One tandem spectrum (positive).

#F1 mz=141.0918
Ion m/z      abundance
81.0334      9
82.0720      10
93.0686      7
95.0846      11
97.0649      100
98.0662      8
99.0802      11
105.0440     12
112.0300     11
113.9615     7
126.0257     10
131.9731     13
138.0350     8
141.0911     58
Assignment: Composition C8H13O2+; not identified further. This scan alone may not settle the call. (p = 0.95). Retention 42 s.
Assigned peaks: m/z 141.0911 C8H13O2+ (precursor); m/z 99.0802 C6H11O+ loss of C2H2O; m/z 97.0649 C6H9O+ loss of C2H4O; m/z 95.0846 C7H11+ loss of CH2O2; m/z 81.0334 C5H5O+ loss of C3H8O

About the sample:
Species: Homo sapiens
MS platform: maXis
Study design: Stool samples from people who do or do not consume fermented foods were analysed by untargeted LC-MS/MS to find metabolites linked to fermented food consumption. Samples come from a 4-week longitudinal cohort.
Material: feces
Study: Danone fermentation study
